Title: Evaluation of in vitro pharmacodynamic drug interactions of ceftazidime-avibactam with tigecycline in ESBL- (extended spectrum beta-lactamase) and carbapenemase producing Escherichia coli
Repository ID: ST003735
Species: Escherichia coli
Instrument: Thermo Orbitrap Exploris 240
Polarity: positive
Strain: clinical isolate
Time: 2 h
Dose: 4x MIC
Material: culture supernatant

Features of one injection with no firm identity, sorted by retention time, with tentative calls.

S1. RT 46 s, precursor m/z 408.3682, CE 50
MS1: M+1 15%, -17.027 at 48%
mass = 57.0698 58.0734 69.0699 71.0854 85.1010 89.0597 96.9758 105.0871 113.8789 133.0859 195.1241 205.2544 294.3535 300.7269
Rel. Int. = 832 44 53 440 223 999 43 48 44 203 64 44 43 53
annotation = [C4H9+] - [C5H9+] [C5H11+] [C6H13+] - - - - - - - - -
Annotation: Tentatively 2-[2-[2-(2-tetradecoxyethoxy)ethoxy]ethoxy]ethanol, CCCCCCCCCCCCCCOCCOCCOCCOCCO or a related isomer (C22H46O5, [M+NH4]+). Likely class: Organooxygen compounds.
Structure candidates for C22H46O5 [M+NH4]+, most likely first: 2-[2-[2-(2-tetradecoxyethoxy)ethoxy]ethoxy]ethanol, CCCCCCCCCCCCCCOCCOCCOCCOCCO 0.55; other 0.45

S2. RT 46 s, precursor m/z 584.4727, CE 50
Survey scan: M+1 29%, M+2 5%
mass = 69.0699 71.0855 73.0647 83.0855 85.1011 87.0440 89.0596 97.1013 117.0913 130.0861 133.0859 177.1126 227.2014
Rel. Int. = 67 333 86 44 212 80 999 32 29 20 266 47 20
annotation = [C5H9+] [C5H11+] [C4H9O+] [C6H11+] [C6H13+] [C4H7O2+] [C4H9O2+] - - - [C6H13O3+] [C8H17O4+] -
Annotation: Tentatively CCCCCCCCCCCCCCOCCOCCOCCOCCOCCOCCOCCOCCO or a related isomer (C30H62O9, [M+NH4]+).
Structure candidates for C30H62O9 [M+NH4]+, most likely first: CCCCCCCCCCCCCCOCCOCCOCCOCCOCCOCCOCCOCCO 0.60; other 0.40

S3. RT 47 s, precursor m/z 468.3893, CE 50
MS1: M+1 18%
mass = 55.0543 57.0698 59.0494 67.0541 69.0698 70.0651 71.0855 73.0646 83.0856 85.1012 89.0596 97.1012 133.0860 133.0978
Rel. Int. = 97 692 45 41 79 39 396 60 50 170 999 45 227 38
annotation = [C4H7+] [C4H9+] [C3H7O+] [C5H7+] [C5H9+] - [C5H11+] [C4H9O+] [C6H11+] [C6H13+] - [C7H13+] - -
Annotation: Tentatively Hexaethylene glycol monododecyl ether, CCCCCCCCCCCCOCCOCCOCCOCCOCCOCCO or a related isomer (C24H50O7, [M+NH4]+).
Structure candidates for C24H50O7 [M+NH4]+, most likely first: Hexaethylene glycol monododecyl ether, CCCCCCCCCCCCOCCOCCOCCOCCOCCOCCO 0.54; other 0.46

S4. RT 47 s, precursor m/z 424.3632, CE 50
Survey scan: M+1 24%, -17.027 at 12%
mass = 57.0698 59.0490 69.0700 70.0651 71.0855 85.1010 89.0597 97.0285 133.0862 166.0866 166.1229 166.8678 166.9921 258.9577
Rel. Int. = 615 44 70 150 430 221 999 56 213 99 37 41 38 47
annotation = [C4H9+] [C3H7O+] [C5H9+] - [C5H11+] [C6H13+] - [C5H5O2+] - - - - - -
Annotation: Tentatively Laureth-5, CCCCCCCCCCCCOCCOCCOCCOCCOCCO or a related isomer (C22H46O6, [M+NH4]+).
Structure candidates for C22H46O6 [M+NH4]+, most likely first: Laureth-5, CCCCCCCCCCCCOCCOCCOCCOCCOCCO 0.56; CCCCCCCCC(C)CCOCCOCCOCCOCCOCCO 0.05; CCCCCCC(C)CCCCOCCOCCOCCOCCOCCO 0.04; CCCCCC(C)CCCCCOCCOCCOCCOCCOCCO 0.04; other 0.31

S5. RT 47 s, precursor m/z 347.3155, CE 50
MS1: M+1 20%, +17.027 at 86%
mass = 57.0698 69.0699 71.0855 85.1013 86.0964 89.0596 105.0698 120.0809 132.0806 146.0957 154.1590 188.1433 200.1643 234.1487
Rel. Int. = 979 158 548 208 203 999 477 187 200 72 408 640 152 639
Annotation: Fragments with one fitting formula: 154.1590 C10H20N+, 132.0806 C9H10N+, 120.0809 C8H10N+, 105.0698 C8H9+, 89.0596 C4H9O2+, 86.0964 C5H12N+, 85.1013 C6H13+, 71.0855 C5H11+, 69.0699 C5H9+, 57.0698 C4H9+. Possible markers: 120.0809 (phenylalanine immonium), 89.0596 (polyethylene glycol unit), 86.0964 (leucine or isoleucine immonium).

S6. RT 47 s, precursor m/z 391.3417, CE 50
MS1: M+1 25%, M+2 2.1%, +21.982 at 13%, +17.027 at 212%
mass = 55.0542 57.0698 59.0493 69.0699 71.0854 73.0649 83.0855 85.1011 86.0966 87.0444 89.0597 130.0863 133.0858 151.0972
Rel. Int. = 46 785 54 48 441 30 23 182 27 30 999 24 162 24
annotation = [C4H7+] [C4H9+] [C3H7O+] [C5H9+] [C5H11+] - - [C6H13+] - - - - - -
Annotation: Tentatively 2-[2-[2-(2-tetradecoxyethoxy)ethoxy]ethoxy]ethanol, CCCCCCCCCCCCCCOCCOCCOCCOCCO or a related isomer (C22H46O5, [M+H]+).
Structure candidates for C22H46O5 [M+H]+, most likely first: 2-[2-[2-(2-tetradecoxyethoxy)ethoxy]ethoxy]ethanol, CCCCCCCCCCCCCCOCCOCCOCCOCCO 0.64; other 0.36

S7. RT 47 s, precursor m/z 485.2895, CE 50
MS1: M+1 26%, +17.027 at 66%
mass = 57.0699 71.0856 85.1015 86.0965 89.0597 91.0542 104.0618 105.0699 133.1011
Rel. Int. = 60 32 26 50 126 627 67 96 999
annotation = [C4H9+] - - - - [C7H7+ benzyl/tropylium] - [C8H9+] [C10H13+]
Annotation: Likely CCCc1ccc(C2OC(C(O)CO)C3OC(c4ccc(CCC)cc4)OC(CCC)C3O2)cc1 (C29H40O6, [M+H]+).
Structure candidates for C29H40O6 [M+H]+, most likely first: CCCc1ccc(C2OC(C(O)CO)C3OC(c4ccc(CCC)cc4)OC(CCC)C3O2)cc1 0.86; other 0.14

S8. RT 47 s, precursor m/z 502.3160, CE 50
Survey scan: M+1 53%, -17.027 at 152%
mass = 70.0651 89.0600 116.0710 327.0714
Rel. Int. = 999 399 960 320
annotation = [C4H8N+] - [C5H10NO2+] -
Annotation: Ion formula probably C29H44NO6+.

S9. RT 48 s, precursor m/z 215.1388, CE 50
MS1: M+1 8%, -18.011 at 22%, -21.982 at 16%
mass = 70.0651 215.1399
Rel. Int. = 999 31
annotation = [C4H8N+] [precursor]
Annotation: [M+H]+ of C10H18N2O3; probably H-Pro-Val-OH, CC(C)C(NC(=O)C1CCCN1)C(=O)O or a near isomer.
Structure candidates for C10H18N2O3 [M+H]+, most likely first: H-Pro-Val-OH, CC(C)C(NC(=O)C1CCCN1)C(=O)O 0.78; other 0.22

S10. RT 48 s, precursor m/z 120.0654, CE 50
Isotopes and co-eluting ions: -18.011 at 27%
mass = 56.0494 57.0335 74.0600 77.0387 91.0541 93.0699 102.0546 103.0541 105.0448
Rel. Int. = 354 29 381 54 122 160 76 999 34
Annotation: Composition C4H10NO3+; not identified further.

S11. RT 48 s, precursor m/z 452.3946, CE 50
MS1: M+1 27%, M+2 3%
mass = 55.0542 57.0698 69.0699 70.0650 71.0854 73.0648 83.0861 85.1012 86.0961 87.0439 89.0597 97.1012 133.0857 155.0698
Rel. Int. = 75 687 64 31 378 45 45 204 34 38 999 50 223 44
annotation = [C4H7+] [C4H9+] [C5H9+] - [C5H11+] [C4H9O+] [C6H11+] [C6H13+] - - - [C7H13+] - [C8H11O3+]
Annotation: Tentatively CCCCCCCCCCCCCCOCCOCCOCCOCCOCCO or a related isomer (C24H50O6, [M+NH4]+). Likely class: Organooxygen compounds.
Structure candidates for C24H50O6 [M+NH4]+, most likely first: CCCCCCCCCCCCCCOCCOCCOCCOCCOCCO 0.52; other 0.48

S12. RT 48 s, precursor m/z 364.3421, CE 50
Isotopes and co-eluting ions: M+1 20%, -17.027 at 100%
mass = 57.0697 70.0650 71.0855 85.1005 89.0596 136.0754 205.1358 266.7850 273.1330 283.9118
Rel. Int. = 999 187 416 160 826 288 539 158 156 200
annotation = [C4H9+] - [C5H11+] [C6H13+] - - - - - -
Annotation: Tentatively 2-[2-(2-tetradecoxyethoxy)ethoxy]ethanol, CCCCCCCCCCCCCCOCCOCCOCCO or a related isomer (C20H42O4, [M+NH4]+).
Structure candidates for C20H42O4 [M+NH4]+, most likely first: 2-[2-(2-tetradecoxyethoxy)ethoxy]ethanol, CCCCCCCCCCCCCCOCCOCCOCCO 0.64; other 0.36

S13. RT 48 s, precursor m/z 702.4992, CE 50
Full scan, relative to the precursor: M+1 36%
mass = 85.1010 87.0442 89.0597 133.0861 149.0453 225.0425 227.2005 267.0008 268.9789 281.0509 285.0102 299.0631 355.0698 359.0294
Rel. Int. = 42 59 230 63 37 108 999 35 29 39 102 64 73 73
annotation = [C6H13+] [C4H7O2+] [C4H9O2+] [C6H13O3+] - - [C14H27O2+] - - - - - - -
Annotation: Tentatively CCCCCCCCCCCC(=O)OCCOCCOCCOCCOCCOCCOCCOCCOCCOCCOCCO or a related isomer (C34H68O13, [M+NH4]+).
Structure candidates for C34H68O13 [M+NH4]+, most likely first: CCCCCCCCCCCC(=O)OCCOCCOCCOCCOCCOCCOCCOCCOCCOCCOCCO 0.62; other 0.38

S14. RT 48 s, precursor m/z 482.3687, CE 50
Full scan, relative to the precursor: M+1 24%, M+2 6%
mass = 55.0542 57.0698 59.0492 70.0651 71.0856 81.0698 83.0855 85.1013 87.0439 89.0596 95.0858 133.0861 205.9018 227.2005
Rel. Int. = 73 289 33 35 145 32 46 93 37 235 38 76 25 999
annotation = [C4H7+] [C4H9+] - - [C5H11+] - [C6H11+] [C6H13+] - [C4H9O2+] - [C6H13O3+] - [C14H27O2+]
Annotation: Tentatively CCCCCCCCCCCC(=O)OCCOCCOCCOCCOCCOCCO or a related isomer (C24H48O8, [M+NH4]+).
Structure candidates for C24H48O8 [M+NH4]+, most likely first: CCCCCCCCCCCC(=O)OCCOCCOCCOCCOCCOCCO 0.64; other 0.36

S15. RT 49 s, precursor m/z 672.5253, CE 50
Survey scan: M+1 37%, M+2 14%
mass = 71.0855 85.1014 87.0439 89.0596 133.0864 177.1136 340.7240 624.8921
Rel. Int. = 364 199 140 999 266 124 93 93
annotation = [C5H11+] [C6H13+] [C4H7O2+] [C4H9O2+] [C6H13O3+] - - -
Annotation: Tentatively CCCCCCCCCCCCCCOCCOCCOCCOCCOCCOCCOCCOCCOCCOCCO or a related isomer (C34H70O11, [M+NH4]+).
Structure candidates for C34H70O11 [M+NH4]+, most likely first: CCCCCCCCCCCCCCOCCOCCOCCOCCOCCOCCOCCOCCOCCOCCO 0.58; other 0.42

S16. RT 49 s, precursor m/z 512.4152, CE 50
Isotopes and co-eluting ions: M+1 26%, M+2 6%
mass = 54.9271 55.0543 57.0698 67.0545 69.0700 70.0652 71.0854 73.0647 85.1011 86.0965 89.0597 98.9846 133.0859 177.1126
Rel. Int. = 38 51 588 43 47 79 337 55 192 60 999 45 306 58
annotation = - [C4H7+] [C4H9+] [C5H7+] [C5H9+] - [C5H11+] [C4H9O+] [C6H13+] - [C4H9O2+] - [C6H13O3+] [C8H17O4+]
Annotation: Tentatively Dodecylheptaglycol, CCCCCCCCCCCCOCCOCCOCCOCCOCCOCCOCCO or a related isomer (C26H54O8, [M+NH4]+). Likely class: Organooxygen compounds.
Structure candidates for C26H54O8 [M+NH4]+, most likely first: Dodecylheptaglycol, CCCCCCCCCCCCOCCOCCOCCOCCOCCOCCOCCO 0.52; other 0.48

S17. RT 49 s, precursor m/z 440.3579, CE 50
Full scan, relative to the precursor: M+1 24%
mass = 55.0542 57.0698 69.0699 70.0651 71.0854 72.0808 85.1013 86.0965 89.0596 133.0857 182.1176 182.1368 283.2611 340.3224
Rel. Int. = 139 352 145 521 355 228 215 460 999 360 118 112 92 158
annotation = [C4H7+] [C4H9+] [C5H9+] - [C5H11+] - [C6H13+] - [C4H9O2+] [C6H13O3+] [C10H16NO2+] - - -
Annotation: Ion formula probably C22H50NO7+.

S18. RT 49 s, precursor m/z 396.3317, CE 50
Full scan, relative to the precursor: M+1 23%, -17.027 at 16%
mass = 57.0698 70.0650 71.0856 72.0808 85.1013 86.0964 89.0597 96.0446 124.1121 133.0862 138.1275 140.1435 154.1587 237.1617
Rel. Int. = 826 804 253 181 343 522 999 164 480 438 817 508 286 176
annotation = [C4H9+] - [C5H11+] - [C6H13+] - [C4H9O2+] - - [C6H13O3+] - - [C10H20N+] -
Annotation: Ion formula probably C20H46NO6+. This scan alone may not settle the call.

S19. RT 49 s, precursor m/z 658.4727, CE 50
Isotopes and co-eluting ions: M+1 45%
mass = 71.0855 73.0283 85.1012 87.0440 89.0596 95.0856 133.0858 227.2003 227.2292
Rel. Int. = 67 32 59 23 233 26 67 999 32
annotation = [C5H11+] - [C6H13+] - [C4H9O2+] - [C6H13O3+] [C14H27O2+] -
Annotation: [M+NH4]+ of C32H64O12; probably CCCCCCCCCCCC(=O)OCCOCCOCCOCCOCCOCCOCCOCCOCCOCCO or a near isomer. Likely class: Fatty Acyls.
Structure candidates for C32H64O12 [M+NH4]+, most likely first: CCCCCCCCCCCC(=O)OCCOCCOCCOCCOCCOCCOCCOCCOCCOCCO 0.74; other 0.26

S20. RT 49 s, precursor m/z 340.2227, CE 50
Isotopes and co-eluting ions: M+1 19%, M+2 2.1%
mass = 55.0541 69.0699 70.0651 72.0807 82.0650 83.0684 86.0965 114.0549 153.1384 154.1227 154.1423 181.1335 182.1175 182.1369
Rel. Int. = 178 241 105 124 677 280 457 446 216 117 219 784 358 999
annotation = [C4H7+] [C5H9+] [C4H8N+] [C4H10N+] [C5H8N+] - [C5H12N+] [C5H8NO2+] [C9H17N2+] [C9H16NO+] - [C10H17N2O+] [C10H16NO2+] -
Annotation: Ion formula probably C17H30N3O4+. Likely class: Carboxylic acids and derivatives. This scan alone may not settle the call.

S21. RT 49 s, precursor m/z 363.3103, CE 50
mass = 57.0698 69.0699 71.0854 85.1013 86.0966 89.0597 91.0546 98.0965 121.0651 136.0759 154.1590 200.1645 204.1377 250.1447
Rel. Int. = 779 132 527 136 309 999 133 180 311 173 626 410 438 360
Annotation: Fragments with one fitting formula: 154.1590 C10H20N+, 136.0759 C8H10NO+, 121.0651 C8H9O+, 98.0965 C6H12N+, 91.0546 C7H7+, 89.0597 C4H9O2+, 86.0966 C5H12N+, 85.1013 C6H13+, 71.0854 C5H11+, 69.0699 C5H9+, 57.0698 C4H9+. Possible markers: 136.0759 (tyrosine immonium), 89.0597 (polyethylene glycol unit), 86.0966 (leucine or isoleucine immonium). The spectrum may be mixed.

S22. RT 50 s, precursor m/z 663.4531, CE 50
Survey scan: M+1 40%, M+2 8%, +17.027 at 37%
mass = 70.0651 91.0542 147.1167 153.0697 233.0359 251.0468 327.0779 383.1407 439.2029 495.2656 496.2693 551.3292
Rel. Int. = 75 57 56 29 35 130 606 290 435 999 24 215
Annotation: Fragments with one fitting formula: 147.1167 C11H15+, 91.0542 C7H7+, 70.0651 C4H8N+.

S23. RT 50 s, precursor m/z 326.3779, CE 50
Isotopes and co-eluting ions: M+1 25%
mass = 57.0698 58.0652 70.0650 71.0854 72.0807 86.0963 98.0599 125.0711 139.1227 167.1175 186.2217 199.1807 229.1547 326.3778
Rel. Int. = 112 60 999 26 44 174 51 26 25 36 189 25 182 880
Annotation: Composition C22H48N+; not identified further.

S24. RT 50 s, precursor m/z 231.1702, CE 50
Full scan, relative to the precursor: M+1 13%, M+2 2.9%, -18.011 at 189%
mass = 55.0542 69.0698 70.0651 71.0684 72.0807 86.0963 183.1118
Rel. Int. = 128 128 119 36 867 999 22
annotation = [C4H7+] [C5H9+] [C4H8N+] - [C4H10N+] [C5H12N+] -
Annotation: Tentatively ValylIsoleucine, CCC(C)C(NC(=O)C(N)C(C)C)C(=O)O or a related isomer (C11H22N2O3, [M+H]+).

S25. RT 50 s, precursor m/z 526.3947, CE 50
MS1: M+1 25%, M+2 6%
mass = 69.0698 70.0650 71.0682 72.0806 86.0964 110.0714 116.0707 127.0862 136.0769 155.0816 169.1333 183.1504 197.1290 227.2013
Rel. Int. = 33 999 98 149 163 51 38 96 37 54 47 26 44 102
annotation = - - - - - - - - - - - - - [C14H27O2+]
Annotation: Composition C26H56NO9+; not identified further. Likely class: Fatty Acyls. This scan alone may not settle the call.

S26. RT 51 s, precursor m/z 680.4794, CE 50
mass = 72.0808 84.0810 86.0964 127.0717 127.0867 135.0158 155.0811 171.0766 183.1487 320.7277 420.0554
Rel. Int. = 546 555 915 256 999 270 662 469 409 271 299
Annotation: Ion formula probably C42H67NO4P+. This scan alone may not settle the call. Some main peaks are unassigned, so the spectrum may be mixed. The spectrum may be mixed.

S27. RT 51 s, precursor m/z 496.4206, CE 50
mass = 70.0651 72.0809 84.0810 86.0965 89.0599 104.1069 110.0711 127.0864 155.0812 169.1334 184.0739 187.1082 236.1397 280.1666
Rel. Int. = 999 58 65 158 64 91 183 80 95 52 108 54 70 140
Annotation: Ion formula probably C26H58NO7+. This scan alone may not settle the call. The spectrum may be mixed.

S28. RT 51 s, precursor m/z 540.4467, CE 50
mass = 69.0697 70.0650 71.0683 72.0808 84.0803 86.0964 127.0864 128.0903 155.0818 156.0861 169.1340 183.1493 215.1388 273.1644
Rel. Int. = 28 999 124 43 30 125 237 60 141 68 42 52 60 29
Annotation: Ion formula probably C28H62NO8+. This scan alone may not settle the call. The spectrum may be mixed.

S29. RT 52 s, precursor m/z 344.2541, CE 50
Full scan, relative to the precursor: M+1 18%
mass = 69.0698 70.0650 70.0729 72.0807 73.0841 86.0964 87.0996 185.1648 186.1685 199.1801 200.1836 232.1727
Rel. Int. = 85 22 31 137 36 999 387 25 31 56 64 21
annotation = [C5H9+] - - [C4H10N+] - [C5H12N+] - - - [C11H23N2O+] - -
Annotation: Tentatively Leu-Ile-Val, CCC(C)C(NC(=O)C(N)CC(C)C)C(=O)NC(C(=O)O)C(C)C or a related isomer (C17H33N3O4, [M+H]+).
Structure candidates for C17H33N3O4 [M+H]+, most likely first: Ile-Ile-Val, CCC(C)C(N)C(=O)NC(C(=O)NC(C(=O)O)C(C)C)C(C)CC 0.08; Leu-Ile-Val, CCC(C)C(NC(=O)C(N)CC(C)C)C(=O)NC(C(=O)O)C(C)C 0.07; Ile-Leu-Val, CCC(C)C(N)C(=O)NC(CC(C)C)C(=O)NC(C(=O)O)C(C)C 0.06; Leu-Leu-Val, CC(C)CC(N)C(=O)NC(CC(C)C)C(=O)NC(C(=O)O)C(C)C 0.04; other 0.75
